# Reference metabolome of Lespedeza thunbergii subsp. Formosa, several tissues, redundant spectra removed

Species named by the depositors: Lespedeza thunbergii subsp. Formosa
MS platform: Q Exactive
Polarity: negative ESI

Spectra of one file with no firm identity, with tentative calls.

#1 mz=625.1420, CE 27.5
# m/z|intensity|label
625.1412|999|C27H29O17- precursor
505.0962|140|
317.0301|162|C15H9O8-
316.0229|387|C15H8O8-•
299.0202|230|
287.0206|80|
271.0255|222|
209.1181|178|C12H17O3-
149.0239|81|C8H5O3-
59.0127|105|
Result: [M-H]- of C27H30O17; probably myricetin-3-rutinoside, CC1OC(OCC2OC(Oc3c(-c4cc(O)c(O)c(O)c4)oc4cc(O)cc(O)c4c3=O)C(O)C(O)C2O)C(O)C(O)C1O or a near isomer. Likely class: Flavonoids. (p = 0.74)

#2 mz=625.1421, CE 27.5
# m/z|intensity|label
625.1411|335|C27H29O17- precursor
487.1096|143|C20H23O14- (loss of C7H6O3)
459.1158|115|C19H23O13- (loss of C8H6O4)
206.9934|196|
178.9982|134|
163.0032|109|
153.0188|999|C7H5O4-
151.0031|447|
109.0286|530|
107.0129|117|
Result: C27H29O17-; most likely C27H30O17 as [M-H]-. No structure assigned. (p = 0.84)

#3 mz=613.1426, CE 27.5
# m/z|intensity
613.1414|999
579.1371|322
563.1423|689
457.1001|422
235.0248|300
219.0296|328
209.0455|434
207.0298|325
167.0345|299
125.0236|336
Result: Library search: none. Formula candidates: C27H25N4O13- (score 0.41, explains 95%).

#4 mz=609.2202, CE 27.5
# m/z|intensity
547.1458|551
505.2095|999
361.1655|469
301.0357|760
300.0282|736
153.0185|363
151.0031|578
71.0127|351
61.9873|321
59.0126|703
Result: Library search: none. Formula candidates: C30H33N4O10- (score 0.10, explains 95%).

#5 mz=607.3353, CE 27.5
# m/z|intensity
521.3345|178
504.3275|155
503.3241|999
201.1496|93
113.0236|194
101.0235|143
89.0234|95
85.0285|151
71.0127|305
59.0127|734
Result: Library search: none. Formula candidates: C30H47N4O9- (score 0.10, explains 94%). Precursor loses C3H2O3 to 521.3345.

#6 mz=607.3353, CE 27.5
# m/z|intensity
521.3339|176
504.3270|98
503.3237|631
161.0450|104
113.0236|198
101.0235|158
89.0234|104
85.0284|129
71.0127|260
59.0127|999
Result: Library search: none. Formula candidates: C30H47N4O9- (score 0.08, explains 96%).

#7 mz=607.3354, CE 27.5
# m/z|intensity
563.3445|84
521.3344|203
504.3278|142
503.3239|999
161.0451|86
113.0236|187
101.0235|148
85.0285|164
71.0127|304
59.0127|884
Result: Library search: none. Formula candidates: C30H47N4O9- (score 0.08, explains 91%). Precursor loses C3H2O3 to 521.3344.

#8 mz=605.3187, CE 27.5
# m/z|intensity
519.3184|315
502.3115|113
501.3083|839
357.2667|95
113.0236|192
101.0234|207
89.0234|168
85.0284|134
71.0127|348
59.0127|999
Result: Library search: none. Formula candidates: C30H45N4O9- (score 0.08, explains 84%). Precursor loses C3H2O3 to 519.3184.
